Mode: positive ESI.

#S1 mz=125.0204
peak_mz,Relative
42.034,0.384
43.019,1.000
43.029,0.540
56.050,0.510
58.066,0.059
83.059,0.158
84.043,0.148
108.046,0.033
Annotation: The ion is C4H6NaO3+. This ion alone may not settle the call. Much of the strong signal is not assigned to this ion. It comes off at 18.1 min.

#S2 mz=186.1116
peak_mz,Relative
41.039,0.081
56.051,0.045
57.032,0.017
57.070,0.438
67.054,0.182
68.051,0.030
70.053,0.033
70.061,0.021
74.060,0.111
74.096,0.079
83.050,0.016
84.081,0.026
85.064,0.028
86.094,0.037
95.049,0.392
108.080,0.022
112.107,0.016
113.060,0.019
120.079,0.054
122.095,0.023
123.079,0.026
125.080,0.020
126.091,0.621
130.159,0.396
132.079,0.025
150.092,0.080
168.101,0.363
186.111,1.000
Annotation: C9H16NO3+; most likely C9H15NO3 as [M+H]+. No structure assigned. Estimated probability 0.86. It comes off at 18.1 min.
Peak assignments: m/z 186.111 C9H16NO3+ (precursor); m/z 168.101 C9H14NO2+ (H2O lost); m/z 150.092 C9H12NO+ (2 H2O lost); m/z 126.091 C7H12NO+ (C2H4O2 lost); m/z 95.049 C6H7O+ (C3H9NO2 lost); m/z 85.064 C5H9O+; m/z 84.081 C5H10N+; m/z 74.096 C4H12N+; m/z 74.060 C3H8NO+; m/z 68.051 C4H6N+; m/z 67.054 C5H7+; m/z 57.070 C4H9+; m/z 41.039 C3H5+
Possible structures for C9H15NO3 [M+H]+ (probability): Ecgonine, CN1C2CCC1C(C(=O)O)C(O)C2: 12%; none of these: 88%

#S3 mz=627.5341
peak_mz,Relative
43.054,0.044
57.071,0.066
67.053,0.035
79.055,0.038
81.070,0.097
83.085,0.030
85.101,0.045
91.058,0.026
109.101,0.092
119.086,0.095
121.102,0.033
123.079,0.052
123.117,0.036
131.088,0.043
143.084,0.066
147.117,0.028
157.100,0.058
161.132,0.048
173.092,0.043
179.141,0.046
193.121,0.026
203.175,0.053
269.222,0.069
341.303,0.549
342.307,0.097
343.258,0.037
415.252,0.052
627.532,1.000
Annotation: Best ion formula, uncertain: C41H71O4+. A better scan would help confirm this. Estimated probability 0.73. It comes off at 18.2 min.
Peak assignments: m/z 627.532 C41H71O4+ (precursor); m/z 341.303 C21H41O3+; m/z 193.121 C12H17O2+; m/z 161.132 C12H17+; m/z 147.117 C11H15+; m/z 123.117 C9H15+; m/z 123.079 C8H11O+; m/z 121.102 C9H13+; m/z 119.086 C9H11+; m/z 109.101 C8H13+; m/z 85.101 C6H13+; m/z 83.085 C6H11+; m/z 81.070 C6H9+; m/z 79.055 C6H7+; m/z 43.054 C3H7+

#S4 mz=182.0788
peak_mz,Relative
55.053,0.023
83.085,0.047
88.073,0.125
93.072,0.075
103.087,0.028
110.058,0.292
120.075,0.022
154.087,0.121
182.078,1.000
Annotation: C7H13NNaO3+; most likely C7H13NO3 as [M+Na]+. No structure assigned. Likely class: Carboxylic acids and derivatives. A better scan would help confirm this. Estimated probability 0.90. It comes off at 18.3 min.
Peak assignments: m/z 182.078 C7H13NNaO3+ (precursor); m/z 110.058 C4H9NNaO+ (C3H4O2 lost); m/z 83.085 C6H11+ (CH2NNaO3 lost); m/z 55.053 C4H7+

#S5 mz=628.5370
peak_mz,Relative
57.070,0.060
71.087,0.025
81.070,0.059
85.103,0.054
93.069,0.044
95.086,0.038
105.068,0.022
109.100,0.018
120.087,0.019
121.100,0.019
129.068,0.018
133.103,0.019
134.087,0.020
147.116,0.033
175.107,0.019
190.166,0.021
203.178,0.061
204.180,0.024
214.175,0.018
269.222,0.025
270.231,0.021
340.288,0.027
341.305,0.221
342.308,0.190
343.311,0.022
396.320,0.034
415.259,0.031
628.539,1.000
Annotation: Best ion formula, uncertain: C41H71O4+. The selected precursor is its M+1 isotope peak. Estimated probability 0.67. It comes off at 18.3 min.

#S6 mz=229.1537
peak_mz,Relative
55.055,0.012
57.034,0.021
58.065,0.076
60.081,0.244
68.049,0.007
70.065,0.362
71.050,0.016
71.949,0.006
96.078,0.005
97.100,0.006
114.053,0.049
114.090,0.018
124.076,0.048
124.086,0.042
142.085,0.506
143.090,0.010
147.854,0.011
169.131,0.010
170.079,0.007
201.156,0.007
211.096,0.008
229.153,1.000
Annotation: Tentatively Tmap, CC(C(=O)N1CCCC1C(=O)[O-])[N+](C)(C)C (C11H21N2O3, [M]+). Likely class: Carboxylic acids and derivatives. Estimated probability 0.70. It comes off at 18.3 min.
Peak assignments: m/z 229.153 C11H21N2O3+ (precursor); m/z 142.085 C7H12NO2+ (C4H9NO lost); m/z 124.076 C7H10NO+; m/z 70.065 C4H8N+; m/z 60.081 C3H10N+; m/z 58.065 C3H8N+; m/z 57.034 C3H5O+
Possible structures for C11H20N2O3 [M]+ (probability): Tmap, CC(C(=O)N1CCCC1C(=O)[O-])[N+](C)(C)C: 70%; none of these: 30%

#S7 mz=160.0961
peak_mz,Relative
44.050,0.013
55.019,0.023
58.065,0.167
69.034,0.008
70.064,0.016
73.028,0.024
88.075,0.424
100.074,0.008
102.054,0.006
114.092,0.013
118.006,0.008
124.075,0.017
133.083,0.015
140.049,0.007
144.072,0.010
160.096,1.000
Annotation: [M+H]+ of C7H13NO3, probably Betonicine, C[N+]1(C)CC(O)CC1C(=O)[O-]. Estimated probability 0.84. It comes off at 18.5 min.
Peak assignments: m/z 160.096 C7H14NO3+ (precursor); m/z 124.075 C7H10NO+ (2 H2O lost); m/z 88.075 C4H10NO+ (C3H4O2 lost); m/z 73.028 C3H5O2+ (C4H9NO lost); m/z 58.065 C3H8N+ dimethyliminium
Possible structures (probability): Betonicine, C[N+]1(C)CC(O)CC1C(=O)[O-] as [M+H]+: 84%; 4-methyl-1,4-oxazepane-6-carboxylic acid, CN1CCOCC(C(=O)O)C1 as [M+H]+: 5%; 4-hydroxy-1,1-dimethyl-3-pyrrolidin-1-iumcarboxylic acid, C[N+]1(C)CC(O)C(C(=O)O)C1 as [M]+: 4%; none of these: 7%

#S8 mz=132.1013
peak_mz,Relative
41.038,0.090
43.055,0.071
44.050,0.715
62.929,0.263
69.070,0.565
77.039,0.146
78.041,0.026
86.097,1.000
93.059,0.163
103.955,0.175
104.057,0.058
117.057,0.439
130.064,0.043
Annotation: [M+H]+ of C6H13NO2; probably Leucine, CC(C)CC(N)C(=O)O or a near isomer. Likely class: Carboxylic acids and derivatives. Estimated probability 0.76. It comes off at 18.5 min.
Peak assignments: m/z 86.097 C5H12N+ (CH2O2 lost); m/z 69.070 C5H9+ (CH5NO2 lost); m/z 44.050 C2H6N+ (C4H8O2 lost); m/z 43.055 C3H7+ (C3H7NO2 lost); m/z 41.038 C3H5+ (C3H9NO2 lost)
Possible structures for C6H13NO2 [M+H]+ (probability): Leucine, CC(C)CC(N)C(=O)O: 76%; none of these: 24%

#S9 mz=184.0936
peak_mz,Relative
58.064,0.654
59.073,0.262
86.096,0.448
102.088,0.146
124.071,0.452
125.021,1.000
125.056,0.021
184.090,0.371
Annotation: [M+Na]+ of C7H15NO3; probably Carnitine, C[N+](C)(C)CC(O)CC(=O)O or a near isomer. Estimated probability 0.76. It comes off at 18.5 min.
Peak assignments: m/z 125.021 C4H6NaO3+ (C3H9N lost); m/z 86.096 C5H12N+ (C2H3NaO3 lost); m/z 58.064 C3H8N+
Possible structures for C7H16NO3 [M+Na]+ (probability): Carnitine, C[N+](C)(C)CC(O)CC(=O)O: 34%; none of these: 66%

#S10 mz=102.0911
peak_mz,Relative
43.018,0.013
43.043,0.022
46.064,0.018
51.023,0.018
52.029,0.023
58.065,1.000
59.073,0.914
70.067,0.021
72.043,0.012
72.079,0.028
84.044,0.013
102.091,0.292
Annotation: [M]+ of C5H12NO; probably Glycine betaine aldehyde, C[N+](C)(C)CC=O or a near isomer. Estimated probability 0.81. It comes off at 18.6 min.
Peak assignments: m/z 102.091 C5H12NO+ (precursor); m/z 58.065 C3H8N+ (C2H4O lost)
Possible structures for C5H12NO [M]+ (probability): Glycine betaine aldehyde, C[N+](C)(C)CC=O: 46%; none of these: 54%

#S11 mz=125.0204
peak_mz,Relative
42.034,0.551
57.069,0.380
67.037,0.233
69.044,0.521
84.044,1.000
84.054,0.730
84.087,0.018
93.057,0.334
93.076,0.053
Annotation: Best ion formula, uncertain: C4H6NaO3+. A better scan would help confirm this. Much of the strong signal is not assigned to this ion. It comes off at 18.6 min.

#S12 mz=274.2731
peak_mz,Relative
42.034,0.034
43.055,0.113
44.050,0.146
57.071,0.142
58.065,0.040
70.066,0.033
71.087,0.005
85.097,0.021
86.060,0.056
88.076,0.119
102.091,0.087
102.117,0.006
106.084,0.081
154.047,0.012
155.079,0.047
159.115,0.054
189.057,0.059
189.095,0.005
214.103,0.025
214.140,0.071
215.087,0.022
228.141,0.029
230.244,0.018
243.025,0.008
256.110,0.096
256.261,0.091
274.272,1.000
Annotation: [M+H]+ of C16H35NO2; a weak lead is Lauryldiethanolamine, CCCCCCCCCCCCN(CCO)CCO or something close to it. It comes off at 18.6 min.

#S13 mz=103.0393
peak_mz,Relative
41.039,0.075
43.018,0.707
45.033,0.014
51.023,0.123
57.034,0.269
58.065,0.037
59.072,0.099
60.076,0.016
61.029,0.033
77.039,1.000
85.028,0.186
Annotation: The ion is C4H7O3+. Possibly formed in the source. Estimated probability 0.99. It comes off at 18.6 min.
Peak assignments: m/z 85.028 C4H5O2+ (H2O lost); m/z 57.034 C3H5O+ (CH2O2 lost); m/z 43.018 C2H3O+ (C2H4O2 lost); m/z 41.039 C3H5+ (CH2O3 lost)

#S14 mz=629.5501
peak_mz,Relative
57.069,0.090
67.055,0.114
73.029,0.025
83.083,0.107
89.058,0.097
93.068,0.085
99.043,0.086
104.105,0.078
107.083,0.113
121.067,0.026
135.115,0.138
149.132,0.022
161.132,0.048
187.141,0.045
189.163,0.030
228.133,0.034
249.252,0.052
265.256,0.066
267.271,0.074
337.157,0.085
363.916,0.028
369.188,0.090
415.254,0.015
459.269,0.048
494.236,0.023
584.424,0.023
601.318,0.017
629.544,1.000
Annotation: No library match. Formula: undetermined. Fragments with one fitting formula: 161.132 C12H17+, 73.029 C3H5O2+, 67.055 C5H7+, 57.069 C4H9+. It comes off at 18.6 min.

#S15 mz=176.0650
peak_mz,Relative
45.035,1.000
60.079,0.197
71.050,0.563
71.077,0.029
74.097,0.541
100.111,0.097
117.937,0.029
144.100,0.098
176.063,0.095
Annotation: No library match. Formula: undetermined. It comes off at 18.8 min.

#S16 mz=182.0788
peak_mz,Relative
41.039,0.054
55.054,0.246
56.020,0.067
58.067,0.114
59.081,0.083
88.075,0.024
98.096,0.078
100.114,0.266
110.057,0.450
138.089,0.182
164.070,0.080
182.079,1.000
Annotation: Best ion formula, uncertain: C7H13NNaO3+. Estimated probability 0.73. It comes off at 18.8 min.
Peak assignments: m/z 182.079 C7H13NNaO3+ (precursor); m/z 138.089 C6H13NNaO+ (CO2 lost); m/z 110.057 C4H9NNaO+ (C3H4O2 lost); m/z 98.096 C6H12N+ (CHNaO3 lost); m/z 88.075 C4H10NO+ (C3H3NaO2 lost); m/z 55.054 C4H7+; m/z 41.039 C3H5+
Possible structures for C7H13NO3 [M+Na]+ (probability): methyl 2-acetamidobutanoate, CCC(NC(C)=O)C(=O)OC: 14%; none of these: 86%

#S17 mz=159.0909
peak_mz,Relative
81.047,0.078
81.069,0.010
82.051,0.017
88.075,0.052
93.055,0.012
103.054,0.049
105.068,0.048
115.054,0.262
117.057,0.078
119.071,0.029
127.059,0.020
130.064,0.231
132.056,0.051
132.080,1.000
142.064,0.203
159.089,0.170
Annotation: C10H11N2+; most likely C10H10N2 as [M+H]+. No structure assigned. Estimated probability 0.79. It comes off at 18.9 min.
Peak assignments: m/z 142.064 C10H8N+ (NH3 lost); m/z 132.080 C9H10N+ (HCN lost); m/z 130.064 C9H8N+ (CH3N lost); m/z 115.054 C9H7+ (CH4N2 lost); m/z 103.054 C8H7+ (C2H4N2 lost)
Possible structures for C10H10N2 [M+H]+ (probability): 1,2,3,4-tetrahydropyrrolo[2,3-b]indole, c1ccc2c3c([nH]c2c1)NCC3: 15%; none of these: 85%

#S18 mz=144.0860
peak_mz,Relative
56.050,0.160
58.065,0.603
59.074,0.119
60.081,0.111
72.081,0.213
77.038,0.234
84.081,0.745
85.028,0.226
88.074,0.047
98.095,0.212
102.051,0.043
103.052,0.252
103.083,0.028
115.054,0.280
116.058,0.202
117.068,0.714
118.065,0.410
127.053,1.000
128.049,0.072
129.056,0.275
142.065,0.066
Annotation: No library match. Formula: undetermined. Fragments with one fitting formula: 84.081 C5H10N+, 72.081 C4H10N+, 60.081 C3H10N+, 58.065 C3H8N+, 56.050 C3H6N+. Commonly read as 84.081 (lysine or pipecolate immonium), though other structures fit. It comes off at 18.9 min.

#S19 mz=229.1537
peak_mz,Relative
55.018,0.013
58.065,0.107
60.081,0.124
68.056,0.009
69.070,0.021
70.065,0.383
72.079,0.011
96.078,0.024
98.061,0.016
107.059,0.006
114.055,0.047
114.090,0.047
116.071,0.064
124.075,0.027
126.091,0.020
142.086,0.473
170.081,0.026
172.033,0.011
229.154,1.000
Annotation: Tentatively Tmap, CC(C(=O)N1CCCC1C(=O)[O-])[N+](C)(C)C (C11H21N2O3, [M]+). Likely class: Carboxylic acids and derivatives. Estimated probability 0.70. It comes off at 18.9 min.
Peak assignments: m/z 229.154 C11H21N2O3+ (precursor); m/z 170.081 C8H12NO3+ (C3H9N lost); m/z 142.086 C7H12NO2+ (C4H9NO lost); m/z 126.091 C7H12NO+; m/z 124.075 C7H10NO+; m/z 116.071 C5H10NO2+; m/z 114.055 C5H8NO2+; m/z 70.065 C4H8N+; m/z 69.070 C5H9+; m/z 60.081 C3H10N+; m/z 58.065 C3H8N+
Possible structures for C11H20N2O3 [M]+ (probability): Tmap, CC(C(=O)N1CCCC1C(=O)[O-])[N+](C)(C)C: 70%; none of these: 30%

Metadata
Organism or sample type: Homo sapiens
MS platform: 6545 Q-TOF LC/MS
This injection: dose: 10 uL injection
Study: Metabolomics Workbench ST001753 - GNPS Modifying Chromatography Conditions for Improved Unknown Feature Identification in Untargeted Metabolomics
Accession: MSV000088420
